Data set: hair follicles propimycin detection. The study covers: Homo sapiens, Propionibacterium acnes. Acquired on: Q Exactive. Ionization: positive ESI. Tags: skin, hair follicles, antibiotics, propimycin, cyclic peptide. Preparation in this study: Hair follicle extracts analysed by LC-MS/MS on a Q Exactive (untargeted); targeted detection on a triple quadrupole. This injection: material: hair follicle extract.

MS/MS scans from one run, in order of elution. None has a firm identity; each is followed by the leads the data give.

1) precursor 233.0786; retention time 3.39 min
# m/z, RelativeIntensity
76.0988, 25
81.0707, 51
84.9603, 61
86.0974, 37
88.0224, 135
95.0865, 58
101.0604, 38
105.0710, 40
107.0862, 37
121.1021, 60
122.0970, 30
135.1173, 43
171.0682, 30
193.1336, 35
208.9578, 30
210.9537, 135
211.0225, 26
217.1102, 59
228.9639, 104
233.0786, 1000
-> Small ions: 107.0862 C8H11+, 101.0604 C5H9O2+, 95.0865 C7H11+, 81.0707 C6H9+.

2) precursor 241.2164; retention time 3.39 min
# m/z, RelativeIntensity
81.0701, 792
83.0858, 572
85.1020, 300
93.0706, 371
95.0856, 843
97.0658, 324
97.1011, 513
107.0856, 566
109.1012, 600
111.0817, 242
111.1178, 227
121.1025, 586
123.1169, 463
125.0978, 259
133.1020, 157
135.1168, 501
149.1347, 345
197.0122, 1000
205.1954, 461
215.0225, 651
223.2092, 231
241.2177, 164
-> Composition C15H29O2+; not identified further.
Fragment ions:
m/z 241.2177 C15H29O2+ precursor
m/z 205.1954 C15H25+ (2 H2O lost)
m/z 111.1178 C8H15+
m/z 109.1012 C8H13+
m/z 107.0856 C8H11+
m/z 97.1011 C7H13+
m/z 97.0658 C6H9O+
m/z 95.0856 C7H11+
m/z 93.0706 C7H9+
m/z 85.1020 C6H13+
m/z 83.0858 C6H11+
m/z 81.0701 C6H9+

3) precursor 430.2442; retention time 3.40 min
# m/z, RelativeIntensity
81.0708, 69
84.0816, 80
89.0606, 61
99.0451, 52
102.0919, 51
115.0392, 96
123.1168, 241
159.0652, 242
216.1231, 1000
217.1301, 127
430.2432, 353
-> Likely COC(=O)CCC(=O)OCCN1C(C)(C)CC(OC(=O)CCC(=O)OC)CC1(C)C (C21H35NO8, [M+H]+). Likely class: Carboxylic acids and derivatives.
Fragment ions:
m/z 430.2432 C21H36NO8+ precursor
m/z 216.1231 C10H18NO4+
m/z 159.0652 C7H11O4+ (*CCOC(=O)CCC(=O)OC)
m/z 115.0392 C5H7O3+ (*C(=O)CCC(=O)OC)
m/z 102.0919 C5H12NO+
m/z 89.0606 C4H9O2+ (*CCC(=O)OC)
m/z 84.0816 C5H10N+ tetrahydropyridinium (piperidine type)
m/z 81.0708 C6H9+
Ranked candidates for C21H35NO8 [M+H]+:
COC(=O)CCC(=O)OCCN1C(C)(C)CC(OC(=O)CCC(=O)OC)CC1(C)C, p=0.78
none of these, p=0.22

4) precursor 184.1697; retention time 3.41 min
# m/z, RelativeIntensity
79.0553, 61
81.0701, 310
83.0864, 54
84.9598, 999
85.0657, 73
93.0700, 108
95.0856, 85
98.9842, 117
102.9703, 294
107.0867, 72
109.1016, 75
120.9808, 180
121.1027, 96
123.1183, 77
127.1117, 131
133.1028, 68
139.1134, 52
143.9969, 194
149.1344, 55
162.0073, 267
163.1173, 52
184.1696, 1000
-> Ion formula probably C11H22NO+. The call may need more than this one scan. Much of the strong signal is not assigned to this ion.

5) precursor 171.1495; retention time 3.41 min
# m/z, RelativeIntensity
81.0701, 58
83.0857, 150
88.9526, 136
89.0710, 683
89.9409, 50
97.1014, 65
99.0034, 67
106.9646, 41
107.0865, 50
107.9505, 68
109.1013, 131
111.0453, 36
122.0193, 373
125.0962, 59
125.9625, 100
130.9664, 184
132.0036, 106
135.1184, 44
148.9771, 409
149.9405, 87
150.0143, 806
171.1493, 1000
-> Ion formula probably C9H19N2O+. The call may need more than this one scan. Much of the strong signal is not assigned to this ion.

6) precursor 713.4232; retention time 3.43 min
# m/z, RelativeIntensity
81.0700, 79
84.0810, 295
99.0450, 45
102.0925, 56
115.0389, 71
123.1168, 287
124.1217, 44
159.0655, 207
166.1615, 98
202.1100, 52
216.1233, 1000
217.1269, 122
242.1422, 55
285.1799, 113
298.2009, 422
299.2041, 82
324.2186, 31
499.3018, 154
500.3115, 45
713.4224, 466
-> Ion formula probably C36H61N2O12+.
Fragment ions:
m/z 713.4224 C36H61N2O12+ precursor
m/z 499.3018 C25H43N2O8+
m/z 298.2009 C16H28NO4+
m/z 285.1799 C14H25N2O4+
m/z 216.1233 C10H18NO4+
m/z 159.0655 C7H11O4+
m/z 115.0389 C5H7O3+
m/z 99.0450 C5H7O2+
m/z 84.0810 C5H10N+
m/z 81.0700 C6H9+

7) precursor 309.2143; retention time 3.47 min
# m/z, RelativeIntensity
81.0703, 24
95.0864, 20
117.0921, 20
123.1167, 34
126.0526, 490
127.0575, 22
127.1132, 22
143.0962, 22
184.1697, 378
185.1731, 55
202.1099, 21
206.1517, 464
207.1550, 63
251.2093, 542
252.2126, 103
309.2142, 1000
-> Likely carboxymethyl-dimethyl-[3-(octanoylamino)propyl]azanium, CCCCCCCC(=O)NCCC[N+](C)(C)CC(=O)[O-] (C15H30N2O3, [M+Na]+). Likely class: Carboxylic acids and derivatives.
Fragment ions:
m/z 309.2142 C15H30N2NaO3+ precursor
m/z 251.2093 C13H28N2NaO+ (*[N+](C)(C)CCCNC(=O)CCCCCCC)
m/z 206.1517 C11H21NNaO+
m/z 184.1697 C11H22NO+ (*CCCNC(=O)CCCCCCC)
m/z 126.0526 C4H9NNaO2+
m/z 81.0703 C6H9+
Ranked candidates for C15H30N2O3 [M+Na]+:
carboxymethyl-dimethyl-[3-(octanoylamino)propyl]azanium, CCCCCCCC(=O)NCCC[N+](C)(C)CC(=O)[O-], p=0.70
none of these, p=0.30

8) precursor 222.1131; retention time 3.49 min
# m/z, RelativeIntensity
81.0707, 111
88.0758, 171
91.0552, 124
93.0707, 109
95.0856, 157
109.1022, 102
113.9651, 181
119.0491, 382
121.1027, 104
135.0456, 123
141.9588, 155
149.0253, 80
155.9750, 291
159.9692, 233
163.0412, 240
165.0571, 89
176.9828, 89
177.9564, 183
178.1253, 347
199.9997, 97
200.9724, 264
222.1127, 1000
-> Composition C12H16NO3+; not identified further. This scan alone may not settle the call.

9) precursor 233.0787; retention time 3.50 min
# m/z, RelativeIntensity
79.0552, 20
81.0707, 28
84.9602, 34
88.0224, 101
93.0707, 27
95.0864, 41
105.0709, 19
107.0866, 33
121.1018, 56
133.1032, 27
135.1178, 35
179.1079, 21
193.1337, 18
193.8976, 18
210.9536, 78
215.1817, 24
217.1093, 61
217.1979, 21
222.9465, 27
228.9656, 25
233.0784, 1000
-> Ion formula probably C11H14NaO4+. This scan alone may not settle the call.

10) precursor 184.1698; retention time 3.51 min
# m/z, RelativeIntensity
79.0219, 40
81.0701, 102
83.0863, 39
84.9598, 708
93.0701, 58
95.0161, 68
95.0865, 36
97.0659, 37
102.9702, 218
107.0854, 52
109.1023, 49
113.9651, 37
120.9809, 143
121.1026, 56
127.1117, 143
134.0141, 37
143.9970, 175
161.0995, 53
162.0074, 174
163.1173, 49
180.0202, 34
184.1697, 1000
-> Composition C11H22NO+; not identified further. Possibly formed in the source. Much of the strong signal is not assigned to this ion.

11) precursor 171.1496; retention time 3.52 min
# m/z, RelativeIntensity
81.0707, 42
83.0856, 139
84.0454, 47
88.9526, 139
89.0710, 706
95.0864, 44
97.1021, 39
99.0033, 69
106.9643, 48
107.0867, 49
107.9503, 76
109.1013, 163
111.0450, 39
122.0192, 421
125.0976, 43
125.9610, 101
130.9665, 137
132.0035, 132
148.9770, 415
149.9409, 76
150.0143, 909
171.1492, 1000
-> Ion formula probably C9H19N2O+. The call may need more than this one scan. Much of the strong signal is not assigned to this ion.

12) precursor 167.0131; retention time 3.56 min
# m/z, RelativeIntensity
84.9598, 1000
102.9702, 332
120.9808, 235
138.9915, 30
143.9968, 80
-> Reads as inorganic or metal-containing ion.

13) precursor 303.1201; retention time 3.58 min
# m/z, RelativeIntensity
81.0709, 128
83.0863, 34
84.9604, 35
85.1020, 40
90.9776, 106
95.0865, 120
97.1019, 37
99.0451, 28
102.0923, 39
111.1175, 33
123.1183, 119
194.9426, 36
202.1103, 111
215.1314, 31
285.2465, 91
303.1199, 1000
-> Ion formula probably C15H20NaO5+. This ion alone may not settle the call.

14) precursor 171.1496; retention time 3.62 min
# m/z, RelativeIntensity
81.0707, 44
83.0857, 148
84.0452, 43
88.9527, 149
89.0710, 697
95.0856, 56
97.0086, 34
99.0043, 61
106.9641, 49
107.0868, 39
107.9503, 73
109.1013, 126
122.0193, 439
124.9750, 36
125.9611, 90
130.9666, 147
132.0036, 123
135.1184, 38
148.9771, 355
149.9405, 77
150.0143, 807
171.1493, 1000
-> Ion formula probably C9H19N2O+. The call may need more than this one scan. Much of the strong signal is not assigned to this ion.

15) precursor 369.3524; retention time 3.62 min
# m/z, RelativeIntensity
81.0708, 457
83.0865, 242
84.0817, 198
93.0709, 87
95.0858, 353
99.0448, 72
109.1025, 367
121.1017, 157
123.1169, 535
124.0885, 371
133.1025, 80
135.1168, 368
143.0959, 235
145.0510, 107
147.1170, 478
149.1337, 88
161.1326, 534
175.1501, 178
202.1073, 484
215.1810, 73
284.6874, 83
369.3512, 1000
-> Small ions: 161.1326 C12H17+, 147.1170 C11H15+, 99.0448 C5H7O2+, 95.0858 C7H11+, 84.0817 C5H10N+, 81.0708 C6H9+. Often a marker: 84.0817 (lysine or pipecolate immonium); isomers are possible.

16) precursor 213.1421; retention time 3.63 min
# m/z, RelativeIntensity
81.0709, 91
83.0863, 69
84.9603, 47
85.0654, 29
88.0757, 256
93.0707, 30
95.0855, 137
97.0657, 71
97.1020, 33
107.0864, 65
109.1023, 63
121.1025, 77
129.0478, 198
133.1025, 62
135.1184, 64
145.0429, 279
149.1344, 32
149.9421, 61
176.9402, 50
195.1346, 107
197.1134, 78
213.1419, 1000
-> Small ions: 107.0864 C8H11+, 97.1020 C7H13+, 95.0855 C7H11+, 93.0707 C7H9+, 83.0863 C6H11+.

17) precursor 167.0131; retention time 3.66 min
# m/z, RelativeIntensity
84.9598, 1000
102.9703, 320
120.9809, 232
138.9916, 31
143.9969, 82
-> Reads as inorganic or metal-containing ion.

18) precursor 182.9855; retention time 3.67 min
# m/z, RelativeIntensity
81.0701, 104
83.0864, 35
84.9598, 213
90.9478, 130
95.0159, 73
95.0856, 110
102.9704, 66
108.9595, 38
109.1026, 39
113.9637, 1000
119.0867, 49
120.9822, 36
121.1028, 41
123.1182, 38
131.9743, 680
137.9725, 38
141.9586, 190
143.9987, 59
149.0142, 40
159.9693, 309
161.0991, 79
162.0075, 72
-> Reads as inorganic or metal-containing ion.

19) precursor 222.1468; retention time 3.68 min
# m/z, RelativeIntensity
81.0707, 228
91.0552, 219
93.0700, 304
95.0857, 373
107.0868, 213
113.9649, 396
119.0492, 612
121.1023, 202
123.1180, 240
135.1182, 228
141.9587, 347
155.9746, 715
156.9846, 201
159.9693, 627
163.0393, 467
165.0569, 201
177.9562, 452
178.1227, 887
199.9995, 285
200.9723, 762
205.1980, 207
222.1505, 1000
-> Composition C11H21NNaO2+; not identified further. This ion alone may not settle the call.

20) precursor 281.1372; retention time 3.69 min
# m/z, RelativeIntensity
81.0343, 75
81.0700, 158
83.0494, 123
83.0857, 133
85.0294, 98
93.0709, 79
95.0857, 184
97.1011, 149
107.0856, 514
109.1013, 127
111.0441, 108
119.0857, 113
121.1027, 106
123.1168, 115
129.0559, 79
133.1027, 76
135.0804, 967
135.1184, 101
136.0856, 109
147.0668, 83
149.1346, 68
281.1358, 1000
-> Neutral losses: C6H10O4 to 135.0804. Small ions: 119.0857 C9H11+, 109.1013 C8H13+, 107.0856 C8H11+, 97.1011 C7H13+, 95.0857 C7H11+, 83.0857 C6H11+, 83.0494 C5H7O+, 81.0700 C6H9+, 81.0343 C5H5O+. Formula candidates: C15H21O5+ (69% of fragment height).

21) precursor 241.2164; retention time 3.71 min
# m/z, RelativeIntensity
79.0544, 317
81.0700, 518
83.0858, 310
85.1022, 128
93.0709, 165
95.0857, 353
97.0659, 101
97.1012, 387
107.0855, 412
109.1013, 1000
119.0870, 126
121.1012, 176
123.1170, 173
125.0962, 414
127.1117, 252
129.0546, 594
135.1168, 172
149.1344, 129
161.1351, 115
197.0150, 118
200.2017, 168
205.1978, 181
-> C15H29O2+; most likely C15H28O2 as [M+H]+. No structure assigned.
Fragment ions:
m/z 127.1117 C8H15O+
m/z 125.0962 C8H13O+
m/z 109.1013 C8H13+
m/z 107.0855 C8H11+
m/z 97.1012 C7H13+
m/z 95.0857 C7H11+
m/z 93.0709 C7H9+
m/z 85.1022 C6H13+
m/z 83.0858 C6H11+
m/z 81.0700 C6H9+
m/z 79.0544 C6H7+

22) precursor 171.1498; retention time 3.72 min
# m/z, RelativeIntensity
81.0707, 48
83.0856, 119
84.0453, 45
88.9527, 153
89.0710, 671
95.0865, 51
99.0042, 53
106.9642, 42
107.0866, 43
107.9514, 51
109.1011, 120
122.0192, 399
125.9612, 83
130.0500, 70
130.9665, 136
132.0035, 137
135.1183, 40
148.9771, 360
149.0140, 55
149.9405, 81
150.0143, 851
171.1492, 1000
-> Ion formula probably C9H19N2O+. The call may need more than this one scan. Much of the strong signal is not assigned to this ion.
